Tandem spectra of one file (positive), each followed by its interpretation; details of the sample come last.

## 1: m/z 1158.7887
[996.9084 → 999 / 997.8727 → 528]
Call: Ion formula probably C60H113NNaO18+. Another ion of the same compound would help confirm this. Retention time: 1435 s.

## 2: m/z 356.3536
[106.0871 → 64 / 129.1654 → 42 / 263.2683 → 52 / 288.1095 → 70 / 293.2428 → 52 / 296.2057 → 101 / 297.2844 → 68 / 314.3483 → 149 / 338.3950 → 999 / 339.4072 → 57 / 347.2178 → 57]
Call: Ion formula probably C22H46NO2+. Much of the strong signal is not assigned to this ion. Retention time: 1436 s.

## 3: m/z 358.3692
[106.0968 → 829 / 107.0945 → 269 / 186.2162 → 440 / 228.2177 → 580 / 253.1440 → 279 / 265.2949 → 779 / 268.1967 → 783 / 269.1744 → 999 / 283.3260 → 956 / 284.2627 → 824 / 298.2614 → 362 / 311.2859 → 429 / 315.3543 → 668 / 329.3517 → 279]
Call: Ion formula probably C22H48NO2+. Much of the strong signal is not assigned to this ion. Retention time: 1437 s.

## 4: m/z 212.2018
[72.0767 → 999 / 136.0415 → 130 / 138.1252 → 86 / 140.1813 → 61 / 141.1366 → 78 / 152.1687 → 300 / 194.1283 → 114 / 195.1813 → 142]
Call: Ion formula probably C13H26NO+. This scan alone may not settle the call. Much of the strong signal is not assigned to this ion. Retention time: 1442 s.

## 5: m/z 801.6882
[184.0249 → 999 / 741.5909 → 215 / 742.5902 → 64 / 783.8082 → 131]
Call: Ion formula probably C46H94N2O6P+. Retention time: 1444 s.

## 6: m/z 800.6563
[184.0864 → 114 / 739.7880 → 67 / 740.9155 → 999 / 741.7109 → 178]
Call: Ion formula probably C46H91NO7P+. This scan alone may not settle the call. Much of the strong signal is not assigned to this ion. Retention time: 1445 s.

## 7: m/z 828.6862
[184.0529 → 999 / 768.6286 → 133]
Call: Tentatively the lipid PC O-40:2 (C48H94NO7P, [M+H]+). This scan alone may not settle the call. Retention time: 1447 s.
Peak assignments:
  768.6286: C45H87NO6P+ (C3H8O lost)

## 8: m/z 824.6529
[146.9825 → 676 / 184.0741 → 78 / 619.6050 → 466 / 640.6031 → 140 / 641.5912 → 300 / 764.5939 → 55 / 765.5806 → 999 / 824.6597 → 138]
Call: Ion formula probably C46H92NNaO7P+. Retention time: 1449 s.
Peak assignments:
  146.9825: C2H5NaO4P+
  640.6031: C41H79NNaO2+
  641.5912: C43H77O3+
  764.5939: C43H84NNaO6P+ (C3H8O lost)
  765.5806: C43H83NaO7P+ (C3H9N lost)
  824.6597: precursor

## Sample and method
Species: Homo sapiens
Instrument: LTQ Orbitrap Velos
Sample metadata: strain: HEK293T; material: cells; treatment: viral protein orf7b plasmid; time: 48 h
Title: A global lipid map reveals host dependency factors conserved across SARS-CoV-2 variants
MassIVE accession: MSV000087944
